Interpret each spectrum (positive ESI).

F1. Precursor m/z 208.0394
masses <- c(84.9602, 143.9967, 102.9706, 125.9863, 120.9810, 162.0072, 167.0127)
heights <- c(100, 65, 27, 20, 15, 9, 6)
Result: Likely calcium adduct ion: CaC7H10N3O2+. (p = 0.80). RT = 57 s

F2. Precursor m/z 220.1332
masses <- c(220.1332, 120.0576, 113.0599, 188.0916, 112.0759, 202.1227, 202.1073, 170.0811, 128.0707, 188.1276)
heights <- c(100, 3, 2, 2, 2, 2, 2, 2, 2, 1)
assignment <- c("C13H18NO2+ precursor", "C8H8O+•", "C6H9O2+ loss of C7H9N", NA, "C6H10NO+ loss of C7H8O", "C13H16NO+ loss of H2O", NA, NA, "C6H10NO2+ loss of C7H8", NA)
Result: Best ion formula, uncertain: C13H18NO2+. (p = 0.80). RT = 57 s

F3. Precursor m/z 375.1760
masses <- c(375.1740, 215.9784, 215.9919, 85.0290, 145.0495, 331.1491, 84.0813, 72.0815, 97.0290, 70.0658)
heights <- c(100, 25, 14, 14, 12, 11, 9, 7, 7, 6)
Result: Fragments with one fitting formula: 145.0495 C6H9O4+, 97.0290 C5H5O2+, 85.0290 C4H5O2+, 84.0813 C5H10N+. Often a marker: 84.0813 (lysine or pipecolate immonium); isomers are possible. RT = 55 s

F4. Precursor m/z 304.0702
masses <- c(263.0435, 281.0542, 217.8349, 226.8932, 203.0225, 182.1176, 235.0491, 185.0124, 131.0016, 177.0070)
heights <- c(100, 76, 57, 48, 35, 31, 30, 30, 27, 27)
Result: Likely metal adduct ion. (p = 0.51). RT = 60 s

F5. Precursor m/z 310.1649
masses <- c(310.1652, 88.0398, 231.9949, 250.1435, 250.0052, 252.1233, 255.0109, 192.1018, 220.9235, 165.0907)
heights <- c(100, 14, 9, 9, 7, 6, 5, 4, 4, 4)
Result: Mass differences fit C2H4O2 to 250.1435. Fragments with one fitting formula: 88.0398 C3H6NO2+. RT = 58 s

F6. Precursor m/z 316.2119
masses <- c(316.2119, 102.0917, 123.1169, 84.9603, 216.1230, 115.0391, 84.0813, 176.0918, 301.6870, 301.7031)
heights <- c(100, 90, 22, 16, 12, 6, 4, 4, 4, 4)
assignment <- c("C16H30NO5+ precursor", "C5H12NO+", "C9H15+ loss of C7H15NO5", NA, "C10H18NO4+ loss of C6H12O", "C5H7O3+", "C5H10N+", "C7H14NO4+ loss of C9H16O", NA, NA)
Result: Ion C16H30NO5+, likely [M+H]+ of C16H29NO5; structure open. (p = 0.84). RT = 58 s

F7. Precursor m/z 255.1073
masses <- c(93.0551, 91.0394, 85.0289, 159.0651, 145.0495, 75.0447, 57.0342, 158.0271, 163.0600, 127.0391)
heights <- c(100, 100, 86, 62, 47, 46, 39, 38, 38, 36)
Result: Mass differences fit C6H10O5 to 93.0551, C6H12O6 to 75.0447. Fragments with one fitting formula: 93.0551 C3H9O3+, 91.0394 C3H7O3+, 85.0289 C4H5O2+. RT = 53 s

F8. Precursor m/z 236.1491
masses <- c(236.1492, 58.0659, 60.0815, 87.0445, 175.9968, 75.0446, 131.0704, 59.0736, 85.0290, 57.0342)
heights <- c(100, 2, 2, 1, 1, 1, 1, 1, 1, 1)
assignment <- c("C10H22NO5+ precursor", "C3H8N+ loss of C7H14O5", "C3H10N+ protonated trimethylamine", "C4H7O2+ loss of C6H15NO3", NA, "C3H7O2+ loss of C7H15NO3", "C6H11O3+ loss of C4H11NO2", NA, "C4H5O2+ loss of C6H17NO3", "C3H5O+ loss of C7H17NO4")
Result: [M+H]+ of C10H21NO5, probably C[N+](C)(C)C(CCOCC(O)CO)C(=O)[O-]. (p = 0.73). RT = 53 s.
Ranked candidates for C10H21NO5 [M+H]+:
C[N+](C)(C)C(CCOCC(O)CO)C(=O)[O-] 0.73
something else 0.27

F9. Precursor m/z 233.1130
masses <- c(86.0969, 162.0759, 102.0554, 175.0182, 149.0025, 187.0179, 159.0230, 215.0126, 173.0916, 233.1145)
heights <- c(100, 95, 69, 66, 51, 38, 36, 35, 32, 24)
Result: Ion C9H17N2O5+, likely [M+H]+ of C9H16N2O5; structure open. RT = 51 s

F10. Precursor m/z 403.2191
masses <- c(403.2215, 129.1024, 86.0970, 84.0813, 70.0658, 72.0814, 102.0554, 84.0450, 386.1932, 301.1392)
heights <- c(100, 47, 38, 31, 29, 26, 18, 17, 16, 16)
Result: Formula candidates: C17H31N4O7+ 0.61. Top candidate: [M+H]+ of C17H30N4O7. If C17H31N4O7+: fragments: 386.1932 C17H28N3O7+, 301.1392 C13H21N2O6+, 129.1024 C6H13N2O+, 102.0554 C4H8NO2+, 86.0970 C5H12N+, 84.0813 C5H10N+, 84.0450 C4H6NO+, 72.0814 C4H10N+, 70.0658 C4H8N+. Mass differences fit NH3 to 386.1932. RT = 56 s

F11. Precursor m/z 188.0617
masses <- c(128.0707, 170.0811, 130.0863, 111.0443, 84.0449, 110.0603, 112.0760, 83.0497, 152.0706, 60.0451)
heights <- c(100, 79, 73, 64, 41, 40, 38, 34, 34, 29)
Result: Fragments with one fitting formula: 128.0707 C6H10NO2+, 112.0760 C6H10NO+, 111.0443 C6H7O2+, 110.0603 C6H8NO+. RT = 55 s

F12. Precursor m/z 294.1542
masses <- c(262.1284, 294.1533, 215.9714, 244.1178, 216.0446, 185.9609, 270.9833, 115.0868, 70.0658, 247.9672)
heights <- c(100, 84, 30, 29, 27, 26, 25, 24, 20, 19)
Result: Formula candidates: C12H24NO7+ 0.51. Top candidate: [M+H]+ of C12H23NO7. If C12H24NO7+: fragments: 262.1284 C11H20NO6+, 244.1178 C11H18NO5+, 70.0658 C4H8N+. Mass differences fit CH4O to 262.1284. RT = 54 s

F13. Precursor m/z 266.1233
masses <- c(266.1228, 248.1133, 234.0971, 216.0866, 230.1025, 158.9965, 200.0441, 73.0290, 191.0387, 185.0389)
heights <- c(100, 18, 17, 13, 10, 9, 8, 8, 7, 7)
assignment <- c("C10H20NO7+ precursor", "C10H18NO6+ loss of H2O", "C9H16NO6+ loss of CH4O", "C9H14NO5+ loss of CH6O2", "C10H16NO5+ loss of 2 H2O", NA, NA, "C3H5O2+ loss of C7H15NO5", NA, NA)
Result: Ion C10H20NO7+, likely [M+H]+ of C10H19NO7; structure open. (p = 0.78). RT = 51 s

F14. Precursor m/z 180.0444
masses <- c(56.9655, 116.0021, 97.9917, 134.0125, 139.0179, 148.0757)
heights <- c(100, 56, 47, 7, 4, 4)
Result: Likely calcium adduct ion: CaC6H10N3O+. (p = 0.77). RT = 59 s

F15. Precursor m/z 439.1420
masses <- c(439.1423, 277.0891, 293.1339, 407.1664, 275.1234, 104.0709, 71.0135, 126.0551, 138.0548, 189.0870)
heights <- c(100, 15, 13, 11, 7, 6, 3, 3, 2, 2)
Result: The ion is C15H28NaO13+. Another ion of the same compound would help confirm this. RT = 53 s

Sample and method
Study organism: Synechococcus and Environmental
Mass spectrometer: Q-Exactive HF
Preparation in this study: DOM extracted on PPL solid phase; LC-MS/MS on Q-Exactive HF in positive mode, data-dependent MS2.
Method: Q-Exactive HF, positive mode, MS2
Study: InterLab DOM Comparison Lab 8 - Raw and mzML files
